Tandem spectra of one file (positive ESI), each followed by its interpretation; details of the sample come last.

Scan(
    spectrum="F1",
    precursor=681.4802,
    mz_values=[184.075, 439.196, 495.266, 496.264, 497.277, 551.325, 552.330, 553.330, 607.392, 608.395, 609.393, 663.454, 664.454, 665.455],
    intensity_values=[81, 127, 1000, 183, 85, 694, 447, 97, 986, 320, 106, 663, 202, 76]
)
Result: Likely Tris(2,4-di-tert-butylphenyl)phosphate, CC(C)(C)c1ccc(OP(=O)(Oc2ccc(C(C)(C)C)cc2C(C)(C)C)Oc2ccc(C(C)(C)C)cc2C(C)(C)C)c(C(C)(C)C)c1 (C42H63O4P, [M+NH4]+). Likely class: Organic phosphoric acids and derivatives. The selected precursor is its M+1 isotope peak. Retention time: 13.1 min.

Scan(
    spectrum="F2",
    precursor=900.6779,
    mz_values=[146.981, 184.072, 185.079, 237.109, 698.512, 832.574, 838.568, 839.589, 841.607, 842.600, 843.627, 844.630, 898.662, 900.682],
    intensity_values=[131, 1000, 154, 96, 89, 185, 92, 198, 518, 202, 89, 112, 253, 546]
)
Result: Best ion formula, uncertain: C52H96NNaO7P+. This ion alone may not settle the call. Retention time: 13.1 min.
Peak assignments: 146.981 C2H5NaO4P+; 185.079 C9H13O4+; 237.109 C11H18NaO4+; 698.512 C39H73NO7P+; 841.607 C49H87NaO7P+ loss of C3H9N; 842.600 C48H86NNaO7P+ loss of C4H10; 900.682 C52H96NNaO7P+ precursor

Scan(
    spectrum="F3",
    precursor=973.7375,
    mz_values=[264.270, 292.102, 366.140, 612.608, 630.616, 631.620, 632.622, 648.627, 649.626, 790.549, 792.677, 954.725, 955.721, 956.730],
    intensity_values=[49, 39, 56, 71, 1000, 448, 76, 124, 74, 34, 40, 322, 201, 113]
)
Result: Probably Hex2Cer 42:2;O2, C54H101NO13, as [M+H]+. The selected precursor is its M+1 isotope peak. Retention time: 13.5 min.

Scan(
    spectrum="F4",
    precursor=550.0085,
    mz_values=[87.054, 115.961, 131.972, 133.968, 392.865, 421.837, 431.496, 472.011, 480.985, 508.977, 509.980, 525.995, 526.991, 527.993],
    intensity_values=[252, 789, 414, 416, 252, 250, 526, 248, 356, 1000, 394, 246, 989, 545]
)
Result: Likely inorganic or metal-containing ion. A better scan would help confirm this. Retention time: 13.6 min.

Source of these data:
Organism or sample type: Homo sapiens
Acquired on: maXis
Material: sputum
Method: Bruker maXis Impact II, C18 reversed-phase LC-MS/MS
Clinical group: cystic fibrosis
Extract: ethyl acetate and methanol
Title: Longitudinal CF Sputum Samples
